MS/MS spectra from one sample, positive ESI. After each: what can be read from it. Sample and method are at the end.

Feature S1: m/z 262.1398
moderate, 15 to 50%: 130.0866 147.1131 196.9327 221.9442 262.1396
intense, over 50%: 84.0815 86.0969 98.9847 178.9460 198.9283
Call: The ion is C10H20N3O5+. It comes off at 802 s.

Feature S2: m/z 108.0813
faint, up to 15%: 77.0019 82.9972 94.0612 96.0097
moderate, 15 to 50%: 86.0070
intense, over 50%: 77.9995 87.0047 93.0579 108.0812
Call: The ion is C7H10N+. Some main peaks are unassigned, so the spectrum may be mixed. It comes off at 803 s.

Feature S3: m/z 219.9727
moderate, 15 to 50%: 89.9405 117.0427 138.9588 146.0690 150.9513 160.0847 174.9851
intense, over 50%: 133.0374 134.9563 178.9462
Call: Probably not a sample metabolite as such: iron adduct ion, FeC5H10NO3S+. It comes off at 803 s.

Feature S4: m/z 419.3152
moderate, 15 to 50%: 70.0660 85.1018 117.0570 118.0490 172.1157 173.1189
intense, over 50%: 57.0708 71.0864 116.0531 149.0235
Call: Small ions: 85.1018 C6H13+. It comes off at 803 s.

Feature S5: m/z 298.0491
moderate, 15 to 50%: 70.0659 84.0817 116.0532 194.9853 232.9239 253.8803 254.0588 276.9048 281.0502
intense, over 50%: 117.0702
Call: Precursor loses CO2 to 254.0588. Small ions: 117.0702 C9H9+. It comes off at 804 s.

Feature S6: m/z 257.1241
faint, up to 15%: 199.1076 [C9H15N2O3+ (loss of CH2N2O)] 212.1036 [C9H14N3O3+ (loss of CH3NO)] 239.1161
moderate, 15 to 50%: 70.0659 [C4H8N+] 84.0815 [C5H10N+] 128.0708 [C6H10NO2+] 156.0769 [C6H10N3O2+] 193.0974 234.9174
intense, over 50%: 110.0717 [C5H8N3+]
Call: C10H17N4O4+; most likely C10H16N4O4 as [M+H]+. No structure assigned. Class: Carboxylic acids and derivatives. It comes off at 804 s.
Possible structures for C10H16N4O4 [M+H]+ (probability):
- Histidylthreonine, CC(O)C(NC(=O)C(N)Cc1c[nH]cn1)C(=O)O (0.13)
- not listed (0.87)

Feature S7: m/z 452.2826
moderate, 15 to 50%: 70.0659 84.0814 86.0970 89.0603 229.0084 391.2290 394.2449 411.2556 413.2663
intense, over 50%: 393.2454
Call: Small ions: 89.0603 C4H9O2+, 86.0970 C5H12N+, 84.0814 C5H10N+. Often a marker: 89.0603 (polyethylene glycol unit), 86.0970 (leucine or isoleucine immonium), 84.0814 (lysine or pipecolate immonium); isomers are possible. It comes off at 805 s.

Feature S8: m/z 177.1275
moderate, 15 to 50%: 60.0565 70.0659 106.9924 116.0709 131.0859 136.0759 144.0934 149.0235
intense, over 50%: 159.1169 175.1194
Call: Precursor loses H2O to 159.1169, C2H6O to 131.0859. Small ions: 159.1169 C12H15+, 131.0859 C10H11+. It comes off at 805 s.

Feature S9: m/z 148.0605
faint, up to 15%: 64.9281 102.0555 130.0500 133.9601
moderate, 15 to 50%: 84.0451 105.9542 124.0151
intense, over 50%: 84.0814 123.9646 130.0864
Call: The ion is C5H10NO4+. Some main peaks are unassigned, so the spectrum may be mixed. It comes off at 806 s.

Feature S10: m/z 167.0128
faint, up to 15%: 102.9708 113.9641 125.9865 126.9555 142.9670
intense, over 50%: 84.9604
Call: Likely inorganic or metal-containing ion. It comes off at 808 s.

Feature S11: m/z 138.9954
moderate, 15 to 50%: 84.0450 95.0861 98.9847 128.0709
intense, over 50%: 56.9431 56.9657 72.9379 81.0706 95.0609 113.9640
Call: No confident match or formula. It comes off at 810 s.

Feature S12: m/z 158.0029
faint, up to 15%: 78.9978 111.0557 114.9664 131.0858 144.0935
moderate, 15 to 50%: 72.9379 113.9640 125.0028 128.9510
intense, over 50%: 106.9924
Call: Not annotated. It comes off at 811 s.

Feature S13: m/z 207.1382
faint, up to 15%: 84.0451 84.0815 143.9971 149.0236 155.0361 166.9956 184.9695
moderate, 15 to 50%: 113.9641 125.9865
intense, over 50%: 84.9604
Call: Ion formula probably C13H19O2+. The call may need more than this one scan. Some main peaks are unassigned, so the spectrum may be mixed. It comes off at 811 s.

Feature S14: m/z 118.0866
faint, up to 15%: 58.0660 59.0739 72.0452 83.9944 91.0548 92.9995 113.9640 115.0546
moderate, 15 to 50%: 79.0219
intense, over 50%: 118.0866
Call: Ion formula probably C5H12NO2+. It comes off at 811 s.

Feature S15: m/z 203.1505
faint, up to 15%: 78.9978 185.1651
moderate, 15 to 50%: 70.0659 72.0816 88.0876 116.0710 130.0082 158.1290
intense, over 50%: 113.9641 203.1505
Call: C8H19N4O2+; most likely C8H18N4O2 as [M+H]+. No structure assigned. It comes off at 812 s.

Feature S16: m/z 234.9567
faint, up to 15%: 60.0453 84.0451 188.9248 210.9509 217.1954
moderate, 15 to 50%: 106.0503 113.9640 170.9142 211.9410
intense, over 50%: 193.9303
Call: Unknown. It comes off at 812 s.

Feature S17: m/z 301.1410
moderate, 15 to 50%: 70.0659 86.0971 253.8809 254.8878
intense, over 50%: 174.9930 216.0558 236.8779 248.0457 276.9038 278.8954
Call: Small ions: 86.0971 C5H12N+. Often a marker: 86.0971 (leucine or isoleucine immonium); isomers are possible. It comes off at 813 s.

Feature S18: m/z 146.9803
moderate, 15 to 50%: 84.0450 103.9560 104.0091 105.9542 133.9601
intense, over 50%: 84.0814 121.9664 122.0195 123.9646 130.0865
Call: No annotation. It comes off at 814 s.

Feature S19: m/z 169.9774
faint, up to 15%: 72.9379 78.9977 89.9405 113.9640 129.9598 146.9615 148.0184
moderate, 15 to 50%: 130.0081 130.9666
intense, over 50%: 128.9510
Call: Likely inorganic or metal-containing ion. It comes off at 817 s.

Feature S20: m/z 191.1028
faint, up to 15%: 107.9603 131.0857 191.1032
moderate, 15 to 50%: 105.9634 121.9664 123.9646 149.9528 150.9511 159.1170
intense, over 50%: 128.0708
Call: The ion is C7H15N2O4+. May be an in-source fragment. Some main peaks are unassigned, so the spectrum may be mixed. It comes off at 817 s.

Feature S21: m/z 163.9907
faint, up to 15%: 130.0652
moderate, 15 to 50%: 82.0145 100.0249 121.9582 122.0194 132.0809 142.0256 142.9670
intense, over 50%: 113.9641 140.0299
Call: Not annotated. It comes off at 819 s.

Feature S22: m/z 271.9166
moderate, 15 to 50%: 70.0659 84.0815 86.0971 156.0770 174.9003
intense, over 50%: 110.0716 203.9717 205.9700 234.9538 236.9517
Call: No annotation. It comes off at 820 s.

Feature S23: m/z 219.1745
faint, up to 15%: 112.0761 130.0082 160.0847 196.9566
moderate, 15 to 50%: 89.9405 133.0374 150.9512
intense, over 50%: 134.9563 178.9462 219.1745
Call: No annotation. It comes off at 821 s.

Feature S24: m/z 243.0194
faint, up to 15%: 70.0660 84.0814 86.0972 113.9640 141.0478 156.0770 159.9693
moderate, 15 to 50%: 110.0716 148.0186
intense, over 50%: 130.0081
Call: Not annotated. It comes off at 822 s.

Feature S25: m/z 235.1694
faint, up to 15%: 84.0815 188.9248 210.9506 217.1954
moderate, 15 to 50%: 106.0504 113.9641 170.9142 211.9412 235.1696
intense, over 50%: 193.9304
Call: Ion formula probably C15H23O2+. The call may need more than this one scan. Some main peaks are unassigned, so the spectrum may be mixed. It comes off at 824 s.

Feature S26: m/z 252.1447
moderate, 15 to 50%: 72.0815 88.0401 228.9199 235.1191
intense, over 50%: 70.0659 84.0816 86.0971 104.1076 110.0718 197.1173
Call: Precursor loses NH3 to 235.1191, C6H12O6 to 72.0815. Small ions: 110.0718 C5H8N3+, 104.1076 C5H14NO+, 86.0971 C5H12N+. Often a marker: 110.0718 (histidine immonium), 104.1076 (choline), 86.0971 (leucine or isoleucine immonium); isomers are possible. It comes off at 825 s.

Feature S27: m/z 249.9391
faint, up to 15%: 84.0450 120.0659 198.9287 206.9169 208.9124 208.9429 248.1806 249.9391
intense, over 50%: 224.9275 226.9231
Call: No annotation. It comes off at 827 s.

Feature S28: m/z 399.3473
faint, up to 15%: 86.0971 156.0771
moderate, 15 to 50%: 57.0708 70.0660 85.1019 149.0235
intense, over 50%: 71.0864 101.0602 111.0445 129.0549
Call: Small ions: 156.0771 C6H10N3O2+, 149.0235 C8H5O3+, 129.0549 C6H9O3+, 111.0445 C6H7O2+, 101.0602 C5H9O2+, 86.0971 C5H12N+, 85.1019 C6H13+. Often a marker: 149.0235 (phthalate); isomers are possible. It comes off at 827 s.

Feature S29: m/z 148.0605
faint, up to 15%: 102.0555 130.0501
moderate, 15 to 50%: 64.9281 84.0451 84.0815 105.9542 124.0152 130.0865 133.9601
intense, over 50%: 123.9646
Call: The ion is C5H10NO4+. Some main peaks are unassigned, so the spectrum may be mixed. It comes off at 829 s.

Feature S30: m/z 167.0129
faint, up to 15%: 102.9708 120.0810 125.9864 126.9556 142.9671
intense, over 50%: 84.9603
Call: Likely inorganic or metal-containing ion. It comes off at 831 s.

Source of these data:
Organism or sample type: Streptomyces nojiriensis
MS platform: Q Exactive HF
Preparation in this study: Culture extract analysed by LC-MS/MS on a Q Exactive HF; HPLC with UV detection at 310 and 420 nm; molecular networking on GNPS.
Material: culture extract
Strain: JCM 3382
Genome: CP071139
Genotype: wild type
Title: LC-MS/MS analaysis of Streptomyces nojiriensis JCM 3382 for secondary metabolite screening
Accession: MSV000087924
